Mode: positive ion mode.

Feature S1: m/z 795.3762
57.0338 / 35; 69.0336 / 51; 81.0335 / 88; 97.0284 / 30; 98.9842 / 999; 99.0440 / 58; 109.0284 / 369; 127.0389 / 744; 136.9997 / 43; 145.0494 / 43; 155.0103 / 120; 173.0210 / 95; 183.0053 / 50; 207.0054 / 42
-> Tentative composition C33H64O19P+. Confidence 0.54.
Annotated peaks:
- 69.0336 C4H5O+
- 81.0335 C5H5O+
- 98.9842 H4O4P+
- 99.0440 C5H7O2+
- 109.0284 C6H5O2+
- 127.0389 C6H7O3+
- 136.9997 C3H6O4P+
- 145.0494 C6H9O4+
- 155.0103 C3H8O5P+
- 173.0210 C3H10O6P+
- 183.0053 C4H8O6P+
- 207.0054 C6H8O6P+

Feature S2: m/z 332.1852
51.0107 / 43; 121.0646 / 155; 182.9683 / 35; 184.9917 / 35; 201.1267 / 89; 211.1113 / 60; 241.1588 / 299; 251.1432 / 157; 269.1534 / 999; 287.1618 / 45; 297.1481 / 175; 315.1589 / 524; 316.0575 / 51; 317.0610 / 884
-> [M+NH4]+ of C19H22O4; a weak lead is CC1=CC(=O)CC2C1CCC(C)C21COC(c2ccoc2)C1=O or something close to it. Confidence 0.51.
Annotated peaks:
- 121.0646 C8H9O+
- 201.1267 C14H17O+
- 211.1113 C15H15O+
- 241.1588 C17H21O+
- 251.1432 C18H19O+
- 269.1534 C18H21O2+
- 297.1481 C19H21O3+
- 315.1589 C19H23O4+
Chance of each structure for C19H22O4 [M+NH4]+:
- 0.15 CC1=CC(=O)CC2C1CCC(C)C21COC(c2ccoc2)C1=O
- 0.05 CC12CCC3C(=O)OC(c4ccoc4)CC3(C)C1CC=CC2=O
- 0.04 Dehydrocrotonin, CC1=CC(=O)CC2C1CCC(C)C21CC(c2ccoc2)OC1=O
- 0.76 something else

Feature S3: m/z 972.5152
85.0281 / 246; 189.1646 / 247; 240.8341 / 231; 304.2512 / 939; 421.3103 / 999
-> Ion formula C48H78NO19+; adduct and structure open. A better scan would help confirm this. Confidence 0.93.
Annotated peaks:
- 85.0281 C4H5O2+
- 189.1646 C14H21+
- 421.3103 C29H41O2+
Chance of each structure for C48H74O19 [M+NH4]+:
- 0.13 Chiisanoside, C=C(C)C1CCC2(C(=O)OC3OC(COC4OC(CO)C(OC5OC(C)C(O)C(O)C5O)C(O)C4O)C(O)C(O)C3O)CCC3(C)C(CC4OC(=O)CC(O)C5(C)C(C(=C)C)CCC3(C)C45)C12
- 0.10 C=C(C)C1CCC2(C(=O)OC3OC(COC4OC(CO)C(OC5OC(C)C(O)C(O)C5O)C(O)C4O)C(O)C(O)C3O)CCC3(C)C(CC(=O)C4C5(C)C(O)CC(=O)C(C)(C)C5CCC43C)C12
- 0.05 CC1OC(OC2C(CO)OC(OCC3OC(OC(=O)C45CCC6(C)C(=CC(O)C7C8(C)CCC(=O)C(C)(C)C8CCC76C)C4CC(C)(C)C(=O)C5)C(O)C(O)C3O)C(O)C2O)C(O)C(O)C1O
- 0.03 CC1OC(OC2C(OC3C(OC4CCC5(C)C(CCC6(C)C5CC=C5C7CC8(C)CC(OC8=O)C7(C)CCC56C)C4(C)CO)OC(C(=O)O)C(O)C3O)OC(CO)C(O)C2O)C(O)C(O)C1O
- 0.69 something else

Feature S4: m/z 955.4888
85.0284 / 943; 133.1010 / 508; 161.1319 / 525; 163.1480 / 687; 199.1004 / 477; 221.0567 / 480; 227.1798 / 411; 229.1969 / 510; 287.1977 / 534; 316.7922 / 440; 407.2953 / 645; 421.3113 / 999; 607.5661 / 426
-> Tentative composition C48H75O19+. This ion alone may not settle the call. Confidence 0.88.
Annotated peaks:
- 85.0284 C4H5O2+
- 133.1010 C10H13+
- 161.1319 C12H17+
- 163.1480 C12H19+
- 227.1798 C17H23+
- 407.2953 C28H39O2+
- 421.3113 C29H41O2+

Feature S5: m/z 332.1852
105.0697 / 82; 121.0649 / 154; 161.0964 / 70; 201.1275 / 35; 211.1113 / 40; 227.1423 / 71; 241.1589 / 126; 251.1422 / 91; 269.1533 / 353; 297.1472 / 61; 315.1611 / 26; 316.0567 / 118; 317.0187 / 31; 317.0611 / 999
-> Ion formula C19H26NO4+; adduct and structure open. Some main peaks are unassigned, so the spectrum may be mixed.

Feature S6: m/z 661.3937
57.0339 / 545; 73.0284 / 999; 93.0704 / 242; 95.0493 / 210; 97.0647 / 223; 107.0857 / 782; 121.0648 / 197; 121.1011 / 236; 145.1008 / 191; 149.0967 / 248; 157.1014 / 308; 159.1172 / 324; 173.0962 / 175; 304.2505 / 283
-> Likely formula C37H56O10 ([M+H]+, ion C37H57O10+). Confidence 0.84.
Annotated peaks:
- 57.0339 C3H5O+
- 73.0284 C3H5O2+
- 93.0704 C7H9+
- 95.0493 C6H7O+
- 97.0647 C6H9O+
- 107.0857 C8H11+
- 121.0648 C8H9O+
- 121.1011 C9H13+
- 145.1008 C11H13+
- 149.0967 C10H13O+
- 157.1014 C12H13+
- 159.1172 C12H15+
- 173.0962 C12H13O+
Chance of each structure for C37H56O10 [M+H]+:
- 0.07 26-Deoxyactein, CC(=O)OC1CC23CC24CCC(OC2OCC(O)C(O)C2O)C(C)(C)C4CCC3C2(C)CC3OC4(CC(C)C3C12C)OCC1(C)OC14
- 0.04 Cimiracemoside J, C=C(C)C1OC23OC1CC(C)C2C1(C)C(OC(C)=O)CC24CC25CCC(OC2OCC(O)C(O)C2O)C(C)(C)C5CCC4C1(C)C3O
- 0.89 something else

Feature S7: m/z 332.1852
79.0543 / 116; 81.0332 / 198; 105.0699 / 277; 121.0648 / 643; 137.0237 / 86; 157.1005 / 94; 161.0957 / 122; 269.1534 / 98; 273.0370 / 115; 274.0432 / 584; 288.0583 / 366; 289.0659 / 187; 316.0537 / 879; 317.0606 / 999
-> Ion formula C19H26NO4+; adduct and structure open. A better scan would help confirm this. Some main peaks are unassigned, so the spectrum may be mixed.

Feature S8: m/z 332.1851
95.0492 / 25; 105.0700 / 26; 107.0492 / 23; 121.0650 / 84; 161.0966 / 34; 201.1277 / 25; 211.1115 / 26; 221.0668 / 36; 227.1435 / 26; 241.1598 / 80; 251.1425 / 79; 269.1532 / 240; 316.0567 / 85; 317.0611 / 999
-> Likely formula C19H22O4 ([M+NH4]+, ion C19H26NO4+). Some main peaks are unassigned, so the spectrum may be mixed.

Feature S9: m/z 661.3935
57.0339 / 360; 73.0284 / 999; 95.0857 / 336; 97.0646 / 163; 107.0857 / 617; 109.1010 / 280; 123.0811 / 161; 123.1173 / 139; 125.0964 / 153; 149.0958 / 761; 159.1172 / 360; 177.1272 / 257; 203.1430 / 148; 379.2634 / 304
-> Tentative composition C37H57O10+. Confidence 0.89.
Annotated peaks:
- 57.0339 C3H5O+
- 73.0284 C3H5O2+
- 95.0857 C7H11+
- 97.0646 C6H9O+
- 107.0857 C8H11+
- 109.1010 C8H13+
- 123.0811 C8H11O+
- 123.1173 C9H15+
- 125.0964 C8H13O+
- 149.0958 C10H13O+
- 159.1172 C12H15+
- 177.1272 C12H17O+
- 203.1430 C14H19O+
- 379.2634 C26H35O2+
Chance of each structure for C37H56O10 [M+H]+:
- 0.07 26-Deoxyactein, CC(=O)OC1CC23CC24CCC(OC2OCC(O)C(O)C2O)C(C)(C)C4CCC3C2(C)CC3OC4(CC(C)C3C12C)OCC1(C)OC14
- 0.03 Cimiracemoside J, C=C(C)C1OC23OC1CC(C)C2C1(C)C(OC(C)=O)CC24CC25CCC(OC2OCC(O)C(O)C2O)C(C)(C)C5CCC4C1(C)C3O
- 0.90 something else

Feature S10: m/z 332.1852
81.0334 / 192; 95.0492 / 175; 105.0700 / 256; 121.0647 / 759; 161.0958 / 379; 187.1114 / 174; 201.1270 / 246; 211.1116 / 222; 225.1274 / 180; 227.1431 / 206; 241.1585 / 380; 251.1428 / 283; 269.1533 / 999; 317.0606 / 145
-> Likely CC1=C2CCC(C)C3(COC(c4ccoc4)C3=O)C2CC(=O)C1 or a close isomer (C19H22O4, [M+NH4]+). Confidence 0.71.
Annotated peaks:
- 81.0334 C5H5O+
- 95.0492 C6H7O+
- 105.0700 C8H9+
- 121.0647 C8H9O+
- 161.0958 C11H13O+
- 187.1114 C13H15O+
- 201.1270 C14H17O+
- 211.1116 C15H15O+
- 225.1274 C16H17O+
- 227.1431 C16H19O+
- 241.1585 C17H21O+
- 251.1428 C18H19O+
- 269.1533 C18H21O2+
Chance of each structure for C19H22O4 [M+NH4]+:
- 0.07 Dehydrocrotonin, CC1=CC(=O)CC2C1CCC(C)C21CC(c2ccoc2)OC1=O
- 0.06 CC1=C2CCC(C)C3(COC(c4ccoc4)C3=O)C2CC(=O)C1
- 0.87 something else

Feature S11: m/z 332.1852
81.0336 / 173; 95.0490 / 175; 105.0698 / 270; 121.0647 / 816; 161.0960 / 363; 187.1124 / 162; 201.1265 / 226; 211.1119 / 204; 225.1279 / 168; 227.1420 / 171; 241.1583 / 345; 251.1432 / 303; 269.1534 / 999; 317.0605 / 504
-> Likely CC1=C2CCC(C)C3(COC(c4ccoc4)C3=O)C2CC(=O)C1 or a close isomer (C19H22O4, [M+NH4]+). Confidence 0.71.
Annotated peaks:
- 81.0336 C5H5O+
- 95.0490 C6H7O+
- 105.0698 C8H9+
- 121.0647 C8H9O+
- 161.0960 C11H13O+
- 187.1124 C13H15O+
- 201.1265 C14H17O+
- 211.1119 C15H15O+
- 225.1279 C16H17O+
- 241.1583 C17H21O+
- 251.1432 C18H19O+
- 269.1534 C18H21O2+
Chance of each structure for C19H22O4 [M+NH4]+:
- 0.07 Dehydrocrotonin, CC1=CC(=O)CC2C1CCC(C)C21CC(c2ccoc2)OC1=O
- 0.06 CC1=C2CCC(C)C3(COC(c4ccoc4)C3=O)C2CC(=O)C1
- 0.87 something else

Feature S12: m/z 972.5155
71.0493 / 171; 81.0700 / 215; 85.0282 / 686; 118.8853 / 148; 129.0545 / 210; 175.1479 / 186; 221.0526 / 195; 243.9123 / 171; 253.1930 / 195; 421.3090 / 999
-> Ion formula C48H78NO19+; adduct and structure open. A better scan would help confirm this. Confidence 0.93.
Annotated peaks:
- 71.0493 C4H7O+
- 81.0700 C6H9+
- 85.0282 C4H5O2+
- 129.0545 C6H9O3+
- 175.1479 C13H19+
- 421.3090 C29H41O2+
Chance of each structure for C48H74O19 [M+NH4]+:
- 0.13 Chiisanoside, C=C(C)C1CCC2(C(=O)OC3OC(COC4OC(CO)C(OC5OC(C)C(O)C(O)C5O)C(O)C4O)C(O)C(O)C3O)CCC3(C)C(CC4OC(=O)CC(O)C5(C)C(C(=C)C)CCC3(C)C45)C12
- 0.10 C=C(C)C1CCC2(C(=O)OC3OC(COC4OC(CO)C(OC5OC(C)C(O)C(O)C5O)C(O)C4O)C(O)C(O)C3O)CCC3(C)C(CC(=O)C4C5(C)C(O)CC(=O)C(C)(C)C5CCC43C)C12
- 0.05 CC1OC(OC2C(CO)OC(OCC3OC(OC(=O)C45CCC6(C)C(=CC(O)C7C8(C)CCC(=O)C(C)(C)C8CCC76C)C4CC(C)(C)C(=O)C5)C(O)C(O)C3O)C(O)C2O)C(O)C(O)C1O
- 0.03 CC1OC(OC2C(OC3C(OC4CCC5(C)C(CCC6(C)C5CC=C5C7CC8(C)CC(OC8=O)C7(C)CCC56C)C4(C)CO)OC(C(=O)O)C(O)C3O)OC(CO)C(O)C2O)C(O)C(O)C1O
- 0.69 something else

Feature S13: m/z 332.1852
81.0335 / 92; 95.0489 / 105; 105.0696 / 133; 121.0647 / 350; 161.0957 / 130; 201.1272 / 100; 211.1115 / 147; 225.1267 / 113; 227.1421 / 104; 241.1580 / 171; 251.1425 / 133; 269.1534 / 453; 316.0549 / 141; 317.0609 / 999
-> Ion formula C19H26NO4+; adduct and structure open. Confidence 1.00.
Annotated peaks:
- 81.0335 C5H5O+
- 95.0489 C6H7O+
- 105.0696 C8H9+
- 121.0647 C8H9O+
- 161.0957 C11H13O+
- 201.1272 C14H17O+
- 211.1115 C15H15O+
- 225.1267 C16H17O+
- 227.1421 C16H19O+
- 241.1580 C17H21O+
- 251.1425 C18H19O+
- 269.1534 C18H21O2+

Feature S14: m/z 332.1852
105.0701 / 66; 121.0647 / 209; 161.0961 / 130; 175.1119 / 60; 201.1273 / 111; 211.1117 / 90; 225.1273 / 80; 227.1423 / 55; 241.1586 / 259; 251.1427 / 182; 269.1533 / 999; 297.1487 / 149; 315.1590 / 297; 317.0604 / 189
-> [M+NH4]+ of C19H22O4; a weak lead is CC1=CC(=O)CC2C1CCC(C)C21COC(c2ccoc2)C1=O or something close to it. Confidence 0.52.
Annotated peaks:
- 105.0701 C8H9+
- 121.0647 C8H9O+
- 161.0961 C11H13O+
- 175.1119 C12H15O+
- 201.1273 C14H17O+
- 211.1117 C15H15O+
- 225.1273 C16H17O+
- 227.1423 C16H19O+
- 241.1586 C17H21O+
- 251.1427 C18H19O+
- 269.1533 C18H21O2+
- 297.1487 C19H21O3+
- 315.1590 C19H23O4+
Chance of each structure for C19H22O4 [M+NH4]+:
- 0.15 CC1=CC(=O)CC2C1CCC(C)C21COC(c2ccoc2)C1=O
- 0.05 CC12CCC3C(=O)OC(c4ccoc4)CC3(C)C1CC=CC2=O
- 0.04 Dehydrocrotonin, CC1=CC(=O)CC2C1CCC(C)C21CC(c2ccoc2)OC1=O
- 0.76 something else

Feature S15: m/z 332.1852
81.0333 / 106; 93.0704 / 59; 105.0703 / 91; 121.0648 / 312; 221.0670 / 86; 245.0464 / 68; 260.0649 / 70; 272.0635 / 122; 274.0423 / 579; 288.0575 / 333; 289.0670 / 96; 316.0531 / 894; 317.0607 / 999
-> Tentative composition C19H26NO4+. A better scan would help confirm this. Some main peaks are unassigned, so the spectrum may be mixed.
